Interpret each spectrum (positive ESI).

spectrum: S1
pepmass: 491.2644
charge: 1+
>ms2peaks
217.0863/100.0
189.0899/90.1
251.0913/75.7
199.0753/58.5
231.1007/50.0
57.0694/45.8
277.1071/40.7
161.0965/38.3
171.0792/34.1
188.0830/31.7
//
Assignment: Ion C27H39O8+, likely [M+H]+ of C27H38O8; structure open. This scan alone may not settle the call. Retention time: 241 s.
Annotated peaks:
277.1071 C15H17O5+
251.0913 C13H15O5+
231.1007 C14H15O3+
217.0863 C13H13O3+
199.0753 C13H11O2+
189.0899 C12H13O2+
188.0830 C12H12O2+•
171.0792 C12H11O+
161.0965 C11H13O+
57.0694 C4H9+

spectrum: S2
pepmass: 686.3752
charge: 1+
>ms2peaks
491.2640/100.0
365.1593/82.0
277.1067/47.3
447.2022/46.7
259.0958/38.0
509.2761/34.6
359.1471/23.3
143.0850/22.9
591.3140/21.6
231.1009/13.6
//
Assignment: [M+NH4]+ of C34H52O13; a weak lead is CC=C(C)C(=O)OC1C(C)=C2C(C1OC(=O)CCCCCCC)C(C)(OC(C)=O)CC(OC(=O)CCC)C(O)(C(C)(O)C(=O)O)C2O or something close to it. Class: Carboxylic acids and derivatives. Retention time: 241 s.
Annotated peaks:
591.3140 C32H47O10+ (C2H9NO3 lost)
509.2761 C27H41O9+
491.2640 C27H39O8+
365.1593 C19H25O7+
359.1471 C20H23O6+
277.1067 C15H17O5+
259.0958 C15H15O4+
231.1009 C14H15O3+
143.0850 C11H11+
Possible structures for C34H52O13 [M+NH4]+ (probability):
CC=C(C)C(=O)OC1C(C)=C2C(C1OC(=O)CCCCCCC)C(C)(OC(C)=O)CC(OC(=O)CCC)C(O)(C(C)(O)C(=O)O)C2O 38%
not listed 62%

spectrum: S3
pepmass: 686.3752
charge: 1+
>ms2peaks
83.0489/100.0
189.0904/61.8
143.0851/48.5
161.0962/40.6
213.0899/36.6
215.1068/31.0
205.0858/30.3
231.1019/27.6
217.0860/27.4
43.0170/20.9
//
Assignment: Ion C34H56NO13+, likely [M+NH4]+ of C34H52O13; structure open. Retention time: 241 s.
Annotated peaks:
231.1019 C14H15O3+
217.0860 C13H13O3+
215.1068 C14H15O2+
213.0899 C14H13O2+
205.0858 C12H13O3+
189.0904 C12H13O2+
161.0962 C11H13O+
143.0851 C11H11+
83.0489 C5H7O+
43.0170 C2H3O+
Possible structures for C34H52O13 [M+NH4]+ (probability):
CC=C(C)C(=O)OC1C(C)=C2C(C1OC(=O)CCCCCCC)C(C)(OC(C)=O)CC(OC(=O)CCC)C(O)(C(C)(O)C(=O)O)C2O 43%
not listed 57%

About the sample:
Sample origin: Thapsia garganica
Preparation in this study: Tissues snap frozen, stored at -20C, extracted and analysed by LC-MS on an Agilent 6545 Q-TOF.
Project: Thapsia Chemical Defense
